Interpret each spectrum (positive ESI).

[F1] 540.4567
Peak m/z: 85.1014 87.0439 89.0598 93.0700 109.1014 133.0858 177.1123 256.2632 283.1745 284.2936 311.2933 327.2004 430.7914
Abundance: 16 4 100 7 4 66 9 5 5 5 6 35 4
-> Low-mass fragments fit 133.0858 C6H13O3+, 93.0700 C7H9+, 89.0598 C4H9O2+, 85.1014 C6H13+. No confident formula. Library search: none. Elutes at 430 s.

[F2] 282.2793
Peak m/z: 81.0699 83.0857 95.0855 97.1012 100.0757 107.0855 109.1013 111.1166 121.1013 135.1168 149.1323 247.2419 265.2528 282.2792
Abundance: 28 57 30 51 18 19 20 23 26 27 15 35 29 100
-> Tentatively the lipid FA 18:1 amide (C18H35NO, [M+H]+). Estimated probability 0.52. Elutes at 432 s.
Peak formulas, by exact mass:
- m/z 81.0699 C6H9+
- m/z 83.0857 C6H11+
- m/z 95.0855 C7H11+
- m/z 97.1012 C7H13+
- m/z 100.0757 C5H10NO+
- m/z 107.0855 C8H11+
- m/z 109.1013 C8H13+
- m/z 111.1166 C8H15+
- m/z 121.1013 C9H13+
- m/z 135.1168 C10H15+
- m/z 149.1323 C11H17+
- m/z 247.2419 C18H31+
- m/z 265.2528 C18H33O+
- m/z 282.2792 C18H36NO+ (precursor)

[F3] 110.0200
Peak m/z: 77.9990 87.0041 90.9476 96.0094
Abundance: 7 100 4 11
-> Probably not a sample metabolite as such: magnesium adduct ion, MgC2H4N3O+. Estimated probability 0.92. Elutes at 433 s.

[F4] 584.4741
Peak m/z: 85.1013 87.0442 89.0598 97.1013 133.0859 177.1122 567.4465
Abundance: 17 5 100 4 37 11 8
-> [M+NH4]+ of C30H62O9; a weak lead is CCCCCCCCCCCCCCOCCOCCOCCOCCOCCOCCOCCOCCO or something close to it. Estimated probability 0.65. Elutes at 434 s.
Peak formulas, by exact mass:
- m/z 85.1013 C6H13+
- m/z 87.0442 C4H7O2+
- m/z 89.0598 C4H9O2+
- m/z 97.1013 C7H13+
- m/z 133.0859 C6H13O3+
- m/z 177.1122 C8H17O4+
- m/z 567.4465 C30H63O9+
Chance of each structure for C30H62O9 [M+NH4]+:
- CCCCCCCCCCCCCCOCCOCCOCCOCCOCCOCCOCCOCCO (65%)
- none of these (35%)

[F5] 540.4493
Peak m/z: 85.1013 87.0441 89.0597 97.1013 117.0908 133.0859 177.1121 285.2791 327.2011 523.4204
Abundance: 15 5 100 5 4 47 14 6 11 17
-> [M+NH4]+ of C28H58O8; a weak lead is CCCCCCCCCCCCCCOCCOCCOCCOCCOCCOCCOCCO or something close to it. Class: Organooxygen compounds. Estimated probability 0.53. Elutes at 434 s.
Peak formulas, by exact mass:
- m/z 85.1013 C6H13+
- m/z 87.0441 C4H7O2+
- m/z 97.1013 C7H13+
- m/z 117.0908 C6H13O2+
- m/z 285.2791 C18H37O2+
- m/z 327.2011 C14H31O8+
- m/z 523.4204 C28H59O8+
Chance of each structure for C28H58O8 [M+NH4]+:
- CCCCCCCCCCCCCCOCCOCCOCCOCCOCCOCCOCCO (53%)
- none of these (47%)

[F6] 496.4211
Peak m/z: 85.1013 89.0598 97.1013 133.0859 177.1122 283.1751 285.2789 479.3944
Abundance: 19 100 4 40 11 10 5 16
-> [M+NH4]+ of C26H54O7; a weak lead is 3,6,9,12,15,18-Hexaoxadotriacontan-1-ol, CCCCCCCCCCCCCCOCCOCCOCCOCCOCCOCCO or something close to it. Class: Organooxygen compounds. Estimated probability 0.59. Elutes at 436 s.
Peak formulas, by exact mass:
- m/z 85.1013 C6H13+
- m/z 97.1013 C7H13+
- m/z 283.1751 C12H27O7+
- m/z 479.3944 C26H55O7+
Chance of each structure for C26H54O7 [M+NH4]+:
- 3,6,9,12,15,18-Hexaoxadotriacontan-1-ol, CCCCCCCCCCCCCCOCCOCCOCCOCCOCCOCCO (59%)
- none of these (41%)

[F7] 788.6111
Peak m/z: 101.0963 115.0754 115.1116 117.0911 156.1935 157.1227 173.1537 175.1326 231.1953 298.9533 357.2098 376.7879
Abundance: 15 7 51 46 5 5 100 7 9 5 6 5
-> Ion C40H86NO13+, likely [M+NH4]+ of C40H82O13; structure open. Class: Organooxygen compounds. Estimated probability 0.87. Elutes at 437 s.
Peak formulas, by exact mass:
- m/z 101.0963 C6H13O+
- m/z 115.0754 C6H11O2+
- m/z 115.1116 C7H15O+
- m/z 117.0911 C6H13O2+
- m/z 157.1227 C9H17O2+
- m/z 173.1537 C10H21O2+
- m/z 175.1326 C9H19O3+
- m/z 231.1953 C13H27O3+
Chance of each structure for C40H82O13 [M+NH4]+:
- CCCCOCC(C)OCC(C)OCC(C)OCC(C)OCC(C)OCC(C)OCC(C)OCC(C)OCC(C)OCC(C)OCC(C)OCC(C)O (49%)
- CCCCOC(C)COC(C)COC(C)COC(C)COC(C)COC(C)COC(C)COC(C)COC(C)COC(C)COC(C)COC(C)CO (15%)
- none of these (36%)

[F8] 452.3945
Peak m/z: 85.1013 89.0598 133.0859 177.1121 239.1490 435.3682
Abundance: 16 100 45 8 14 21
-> [M+NH4]+ of C24H50O6; probably CCCCCCCCCCCCCCOCCOCCOCCOCCOCCO or a near isomer. Estimated probability 0.73. Elutes at 438 s.
Peak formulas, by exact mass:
- m/z 85.1013 C6H13+
- m/z 239.1490 C10H23O6+
- m/z 435.3682 C24H51O6+
Chance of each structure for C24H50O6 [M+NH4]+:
- CCCCCCCCCCCCCCOCCOCCOCCOCCOCCO (73%)
- none of these (27%)

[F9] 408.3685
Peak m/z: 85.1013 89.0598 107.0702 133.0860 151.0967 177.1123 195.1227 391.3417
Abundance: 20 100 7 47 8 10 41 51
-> [M+NH4]+ of C22H46O5; a weak lead is 2-[2-[2-(2-tetradecoxyethoxy)ethoxy]ethoxy]ethanol, CCCCCCCCCCCCCCOCCOCCOCCOCCO or something close to it. Class: Organooxygen compounds. Estimated probability 0.69. Elutes at 440 s.
Peak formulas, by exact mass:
- m/z 85.1013 C6H13+
- m/z 107.0702 C4H11O3+
- m/z 151.0967 C6H15O4+
- m/z 195.1227 C8H19O5+
- m/z 391.3417 C22H47O5+
Chance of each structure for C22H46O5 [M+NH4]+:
- 2-[2-[2-(2-tetradecoxyethoxy)ethoxy]ethoxy]ethanol, CCCCCCCCCCCCCCOCCOCCOCCOCCO (69%)
- none of these (31%)

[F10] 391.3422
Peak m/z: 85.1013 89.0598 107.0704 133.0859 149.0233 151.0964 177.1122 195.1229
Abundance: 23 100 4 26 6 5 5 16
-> [M+H]+ of C22H46O5; a weak lead is 2-[2-[2-(2-tetradecoxyethoxy)ethoxy]ethoxy]ethanol, CCCCCCCCCCCCCCOCCOCCOCCOCCO or something close to it. Class: Organooxygen compounds. Estimated probability 0.69. Elutes at 440 s.
Peak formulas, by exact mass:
- m/z 85.1013 C6H13+
- m/z 107.0704 C4H11O3+
- m/z 151.0964 C6H15O4+
- m/z 195.1229 C8H19O5+
Chance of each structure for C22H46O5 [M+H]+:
- 2-[2-[2-(2-tetradecoxyethoxy)ethoxy]ethoxy]ethanol, CCCCCCCCCCCCCCOCCOCCOCCOCCO (69%)
- none of these (31%)

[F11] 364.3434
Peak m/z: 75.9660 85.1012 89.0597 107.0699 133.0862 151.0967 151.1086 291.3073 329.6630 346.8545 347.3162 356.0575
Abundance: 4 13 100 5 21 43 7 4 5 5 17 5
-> [M+NH4]+ of C20H42O4; a weak lead is 2-[2-(2-tetradecoxyethoxy)ethoxy]ethanol, CCCCCCCCCCCCCCOCCOCCOCCO or something close to it. Class: Organooxygen compounds. Estimated probability 0.60. Elutes at 440 s.
Peak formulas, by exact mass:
- m/z 85.1012 C6H13+
- m/z 107.0699 C4H11O3+
- m/z 151.0967 C6H15O4+
- m/z 347.3162 C20H43O4+
Chance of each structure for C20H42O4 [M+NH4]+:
- 2-[2-(2-tetradecoxyethoxy)ethoxy]ethanol, CCCCCCCCCCCCCCOCCOCCOCCO (60%)
- none of these (40%)

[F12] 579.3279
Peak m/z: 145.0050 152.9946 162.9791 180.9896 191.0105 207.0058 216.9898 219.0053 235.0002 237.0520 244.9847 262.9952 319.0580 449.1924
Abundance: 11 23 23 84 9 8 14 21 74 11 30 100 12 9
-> Best ion formula, uncertain: C28H52O10P+. Estimated probability 0.67. Elutes at 444 s.
Peak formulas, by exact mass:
- m/z 145.0050 C5H6O3P+
- m/z 152.9946 C3H6O5P+
- m/z 162.9791 C4H4O5P+
- m/z 180.9896 C4H6O6P+
- m/z 191.0105 C6H8O5P+
- m/z 207.0058 C6H8O6P+
- m/z 216.9898 C7H6O6P+
- m/z 219.0053 C7H8O6P+
- m/z 235.0002 C7H8O7P+
- m/z 237.0520 C8H14O6P+
- m/z 244.9847 C8H6O7P+
- m/z 262.9952 C8H8O8P+
- m/z 449.1924 C20H34O9P+

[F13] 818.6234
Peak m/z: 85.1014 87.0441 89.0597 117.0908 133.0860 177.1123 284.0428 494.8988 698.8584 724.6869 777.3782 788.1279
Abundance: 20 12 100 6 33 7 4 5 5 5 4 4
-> Ion C41H88NO14+, likely [M+NH4]+ of C41H84O14; structure open. Estimated probability 0.82. Elutes at 445 s.
Peak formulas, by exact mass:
- m/z 85.1014 C6H13+
- m/z 87.0441 C4H7O2+
- m/z 89.0597 C4H9O2+
- m/z 117.0908 C6H13O2+
- m/z 133.0860 C6H13O3+
- m/z 177.1123 C8H17O4+
Chance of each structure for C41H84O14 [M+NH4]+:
- CCCCCCCCCCCCCCCOCCOCCOCCOCCOCCOCCOCCOCCOCCOCCOCCOCCOCCO (50%)
- none of these (50%)

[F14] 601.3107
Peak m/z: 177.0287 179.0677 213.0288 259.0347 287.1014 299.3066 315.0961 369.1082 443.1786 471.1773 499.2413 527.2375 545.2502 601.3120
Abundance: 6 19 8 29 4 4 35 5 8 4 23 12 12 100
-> Ion C28H51NaO10P+, likely [M+Na]+ of C28H51O10P; structure open. This scan alone may not settle the call. Estimated probability 0.77. Elutes at 445 s.
Peak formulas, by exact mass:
- m/z 177.0287 C4H11NaO4P+
- m/z 179.0677 C8H12NaO3+
- m/z 213.0288 C7H11NaO4P+
- m/z 259.0347 C8H13NaO6P+
- m/z 287.1014 C11H21NaO5P+
- m/z 315.0961 C12H21NaO6P+
- m/z 369.1082 C15H23NaO7P+
- m/z 443.1786 C19H33NaO8P+
- m/z 471.1773 C20H33NaO9P+
- m/z 499.2413 C23H41NaO8P+
- m/z 527.2375 C24H41NaO9P+
- m/z 545.2502 C24H43NaO10P+
- m/z 601.3120 C28H51NaO10P+ (precursor)

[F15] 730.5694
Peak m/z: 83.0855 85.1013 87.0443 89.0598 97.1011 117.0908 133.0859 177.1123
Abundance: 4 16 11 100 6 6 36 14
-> [M+NH4]+ of C37H76O12; a weak lead is CCCCCCCCCCCCCCCOCCOCCOCCOCCOCCOCCOCCOCCOCCOCCOCCO or something close to it. Class: Organooxygen compounds. Estimated probability 0.52. Elutes at 448 s.
Peak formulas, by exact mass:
- m/z 83.0855 C6H11+
- m/z 85.1013 C6H13+
- m/z 87.0443 C4H7O2+
- m/z 89.0598 C4H9O2+
- m/z 97.1011 C7H13+
- m/z 117.0908 C6H13O2+
- m/z 133.0859 C6H13O3+
- m/z 177.1123 C8H17O4+
Chance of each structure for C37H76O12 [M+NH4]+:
- CCCCCCCCCCCCCCCOCCOCCOCCOCCOCCOCCOCCOCCOCCOCCOCCO (41%)
- none of these (59%)

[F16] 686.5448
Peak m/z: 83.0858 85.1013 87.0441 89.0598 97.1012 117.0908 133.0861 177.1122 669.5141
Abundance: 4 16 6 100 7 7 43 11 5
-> Best ion formula, uncertain: C35H76NO11+. This scan alone may not settle the call. Estimated probability 0.68. Elutes at 448 s.
Peak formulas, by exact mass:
- m/z 83.0858 C6H11+
- m/z 85.1013 C6H13+
- m/z 87.0441 C4H7O2+
- m/z 89.0598 C4H9O2+
- m/z 97.1012 C7H13+
- m/z 117.0908 C6H13O2+
- m/z 133.0861 C6H13O3+
- m/z 177.1122 C8H17O4+
- m/z 669.5141 C35H73O11+

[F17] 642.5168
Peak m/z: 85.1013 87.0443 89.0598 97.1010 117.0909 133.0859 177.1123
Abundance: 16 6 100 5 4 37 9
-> [M+NH4]+ of C33H68O10; a weak lead is CCCCCCCCCCCCCCCOCCOCCOCCOCCOCCOCCOCCOCCOCCO or something close to it. Class: Organooxygen compounds. Estimated probability 0.51. Elutes at 450 s.
Peak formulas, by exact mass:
- m/z 85.1013 C6H13+
- m/z 87.0443 C4H7O2+
- m/z 89.0598 C4H9O2+
- m/z 97.1010 C7H13+
- m/z 117.0909 C6H13O2+
- m/z 133.0859 C6H13O3+
- m/z 177.1123 C8H17O4+
Chance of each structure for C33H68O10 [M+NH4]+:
- CCCCCCCCCCCCCCCOCCOCCOCCOCCOCCOCCOCCOCCOCCO (51%)
- none of these (49%)

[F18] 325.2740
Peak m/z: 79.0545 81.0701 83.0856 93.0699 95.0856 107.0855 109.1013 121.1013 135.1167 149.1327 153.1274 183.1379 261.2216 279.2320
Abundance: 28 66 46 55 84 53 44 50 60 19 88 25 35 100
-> Ion C20H37O3+, likely [M+H]+ of C20H36O3; structure open. Class: Fatty Acyls. Estimated probability 0.99. Elutes at 451 s.
Peak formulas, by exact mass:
- m/z 79.0545 C6H7+
- m/z 81.0701 C6H9+
- m/z 83.0856 C6H11+
- m/z 93.0699 C7H9+
- m/z 95.0856 C7H11+
- m/z 107.0855 C8H11+
- m/z 109.1013 C8H13+
- m/z 121.1013 C9H13+
- m/z 135.1167 C10H15+
- m/z 149.1327 C11H17+
- m/z 153.1274 C10H17O+
- m/z 183.1379 C11H19O2+
- m/z 261.2216 C18H29O+
- m/z 279.2320 C18H31O2+

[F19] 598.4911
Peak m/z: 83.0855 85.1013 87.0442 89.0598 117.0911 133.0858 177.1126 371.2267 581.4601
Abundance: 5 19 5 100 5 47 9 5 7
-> [M+NH4]+ of C31H64O9; a weak lead is CCCCCCCCCCCCCCCOCCOCCOCCOCCOCCOCCOCCOCCO or something close to it. Estimated probability 0.68. Elutes at 452 s.
Peak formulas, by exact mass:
- m/z 83.0855 C6H11+
- m/z 85.1013 C6H13+
- m/z 87.0442 C4H7O2+
- m/z 117.0911 C6H13O2+
- m/z 371.2267 C16H35O9+
- m/z 581.4601 C31H65O9+
Chance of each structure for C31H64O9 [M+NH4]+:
- CCCCCCCCCCCCCCCOCCOCCOCCOCCOCCOCCOCCOCCO (68%)
- none of these (32%)

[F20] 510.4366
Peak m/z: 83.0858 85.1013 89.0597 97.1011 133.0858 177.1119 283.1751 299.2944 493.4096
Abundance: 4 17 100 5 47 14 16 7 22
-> [M+NH4]+ of C27H56O7; a weak lead is CCCCCCCCCCCCCCCOCCOCCOCCOCCOCCOCCO or something close to it. Class: Organooxygen compounds. Estimated probability 0.50. Elutes at 456 s.
Peak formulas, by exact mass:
- m/z 83.0858 C6H11+
- m/z 85.1013 C6H13+
- m/z 97.1011 C7H13+
- m/z 283.1751 C12H27O7+
- m/z 493.4096 C27H57O7+
Chance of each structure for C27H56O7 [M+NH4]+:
- CCCCCCCCCCCCCCCOCCOCCOCCOCCOCCOCCO (50%)
- none of these (50%)

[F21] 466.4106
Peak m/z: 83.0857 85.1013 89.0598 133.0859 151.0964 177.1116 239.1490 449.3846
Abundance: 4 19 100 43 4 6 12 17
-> [M+NH4]+ of C25H52O6; a weak lead is CCCCCCCCCCCCCCCOCCOCCOCCOCCOCCO or something close to it. Estimated probability 0.54. Elutes at 457 s.
Peak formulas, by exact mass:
- m/z 83.0857 C6H11+
- m/z 85.1013 C6H13+
- m/z 151.0964 C6H15O4+
- m/z 239.1490 C10H23O6+
- m/z 449.3846 C25H53O6+
Chance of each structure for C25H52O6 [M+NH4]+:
- CCCCCCCCCCCCCCCOCCOCCOCCOCCOCCO (54%)
- none of these (46%)

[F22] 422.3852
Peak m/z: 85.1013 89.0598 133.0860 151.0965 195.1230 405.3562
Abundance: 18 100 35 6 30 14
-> [M+NH4]+ of C23H48O5; a weak lead is 2-[2-[2-(2-pentadecoxyethoxy)ethoxy]ethoxy]ethanol, CCCCCCCCCCCCCCCOCCOCCOCCOCCO or something close to it. Class: Organooxygen compounds. Estimated probability 0.51. Elutes at 458 s.
Peak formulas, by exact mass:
- m/z 85.1013 C6H13+
- m/z 151.0965 C6H15O4+
- m/z 195.1230 C8H19O5+
- m/z 405.3562 C23H49O5+
Chance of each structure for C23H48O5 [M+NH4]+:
- 2-[2-[2-(2-pentadecoxyethoxy)ethoxy]ethoxy]ethanol, CCCCCCCCCCCCCCCOCCOCCOCCOCCO (51%)
- none of these (49%)

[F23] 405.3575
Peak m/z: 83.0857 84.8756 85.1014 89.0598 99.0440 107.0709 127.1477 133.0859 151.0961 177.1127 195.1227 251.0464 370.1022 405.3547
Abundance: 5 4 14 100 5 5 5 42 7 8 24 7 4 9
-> [M+H]+ of C23H48O5; a weak lead is 2-[2-[2-(2-pentadecoxyethoxy)ethoxy]ethoxy]ethanol, CCCCCCCCCCCCCCCOCCOCCOCCOCCO or something close to it. Estimated probability 0.69. Elutes at 459 s.
Peak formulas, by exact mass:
- m/z 83.0857 C6H11+
- m/z 85.1014 C6H13+
- m/z 99.0440 C5H7O2+
- m/z 107.0709 C4H11O3+
- m/z 127.1477 C9H19+
- m/z 151.0961 C6H15O4+
- m/z 195.1227 C8H19O5+
- m/z 405.3547 C23H49O5+ (precursor)
Chance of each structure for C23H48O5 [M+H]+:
- 2-[2-[2-(2-pentadecoxyethoxy)ethoxy]ethoxy]ethanol, CCCCCCCCCCCCCCCOCCOCCOCCOCCO (69%)
- none of these (31%)

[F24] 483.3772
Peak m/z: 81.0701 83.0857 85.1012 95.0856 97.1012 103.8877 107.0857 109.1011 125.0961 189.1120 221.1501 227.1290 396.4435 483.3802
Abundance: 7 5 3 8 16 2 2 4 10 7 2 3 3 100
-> Low-mass fragments fit 125.0961 C8H13O+, 109.1011 C8H13+, 107.0857 C8H11+, 97.1012 C7H13+, 95.0856 C7H11+, 85.1012 C6H13+, 83.0857 C6H11+, 81.0701 C6H9+. Tentative formulas, best first: C27H51N2O5+ (80% of fragment height). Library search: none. Elutes at 463 s.

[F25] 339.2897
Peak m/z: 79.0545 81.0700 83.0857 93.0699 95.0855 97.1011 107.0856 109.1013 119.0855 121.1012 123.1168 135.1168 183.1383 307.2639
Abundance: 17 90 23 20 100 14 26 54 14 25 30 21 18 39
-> Best ion formula, uncertain: C21H39O3+. This scan alone may not settle the call. Estimated probability 0.85. Elutes at 464 s.
Peak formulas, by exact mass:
- m/z 79.0545 C6H7+
- m/z 81.0700 C6H9+
- m/z 83.0857 C6H11+
- m/z 93.0699 C7H9+
- m/z 95.0855 C7H11+
- m/z 97.1011 C7H13+
- m/z 107.0856 C8H11+
- m/z 109.1013 C8H13+
- m/z 119.0855 C9H11+
- m/z 121.1012 C9H13+
- m/z 123.1168 C9H15+
- m/z 135.1168 C10H15+
- m/z 183.1383 C11H19O2+
- m/z 307.2639 C20H35O2+

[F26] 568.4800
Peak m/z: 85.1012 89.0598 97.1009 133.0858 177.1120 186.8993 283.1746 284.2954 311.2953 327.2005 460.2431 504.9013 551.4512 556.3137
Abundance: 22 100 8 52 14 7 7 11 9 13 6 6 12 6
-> [M+NH4]+ of C30H62O8; a weak lead is CCCCCCCCCCCCCCCCOCCOCCOCCOCCOCCOCCOCCO or something close to it. Class: Organooxygen compounds. Estimated probability 0.67. Elutes at 473 s.
Peak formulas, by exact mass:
- m/z 85.1012 C6H13+
- m/z 97.1009 C7H13+
- m/z 283.1746 C12H27O7+
- m/z 284.2954 C18H38NO+
- m/z 311.2953 C20H39O2+
- m/z 327.2005 C14H31O8+
- m/z 551.4512 C30H63O8+
Chance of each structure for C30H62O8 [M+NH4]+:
- CCCCCCCCCCCCCCCCOCCOCCOCCOCCOCCOCCOCCO (67%)
- none of these (33%)

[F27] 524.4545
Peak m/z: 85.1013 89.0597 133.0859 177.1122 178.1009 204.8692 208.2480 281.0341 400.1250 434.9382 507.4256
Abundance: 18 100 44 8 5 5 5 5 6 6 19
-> [M+NH4]+ of C28H58O7; a weak lead is CCCCCCCCCCCCCCCCOCCOCCOCCOCCOCCOCCO or something close to it. Class: Organooxygen compounds. Estimated probability 0.54. Elutes at 473 s.
Peak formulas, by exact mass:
- m/z 85.1013 C6H13+
- m/z 507.4256 C28H59O7+
Chance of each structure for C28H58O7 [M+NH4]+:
- CCCCCCCCCCCCCCCCOCCOCCOCCOCCOCCOCCO (54%)
- none of these (46%)

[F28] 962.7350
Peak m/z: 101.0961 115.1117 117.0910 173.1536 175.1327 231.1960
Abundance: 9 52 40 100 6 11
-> Best ion formula, uncertain: C49H104NO16+. Estimated probability 0.50. Elutes at 478 s.
Peak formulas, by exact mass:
- m/z 101.0961 C6H13O+
- m/z 115.1117 C7H15O+
- m/z 117.0910 C6H13O2+
- m/z 173.1536 C10H21O2+
- m/z 175.1327 C9H19O3+
- m/z 231.1960 C13H27O3+
Chance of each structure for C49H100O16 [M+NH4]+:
- CCCCOCC(C)OCC(C)OCC(C)OCC(C)OCC(C)OCC(C)OCC(C)OCC(C)OCC(C)OCC(C)OCC(C)OCC(C)OCC(C)OCC(C)OCC(C)O (in silico) (13%)
- none of these (87%)

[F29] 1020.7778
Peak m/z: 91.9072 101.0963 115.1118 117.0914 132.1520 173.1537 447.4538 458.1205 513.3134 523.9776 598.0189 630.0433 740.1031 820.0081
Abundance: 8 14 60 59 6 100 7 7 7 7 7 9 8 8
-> Ion C52H110NO17+, likely [M+NH4]+ of C52H106O17; structure open. This scan alone may not settle the call. Estimated probability 0.73. Elutes at 490 s.
Peak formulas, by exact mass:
- m/z 101.0963 C6H13O+
- m/z 115.1118 C7H15O+
- m/z 117.0914 C6H13O2+
- m/z 173.1537 C10H21O2+

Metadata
Organism listed for the study: Homo sapiens
Instrument: Q Exactive
Study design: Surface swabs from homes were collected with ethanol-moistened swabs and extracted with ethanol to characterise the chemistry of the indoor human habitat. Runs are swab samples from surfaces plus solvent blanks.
Extract: ethanol
Setting: house
Material: surface swab
Data set: Homechem LCMS data
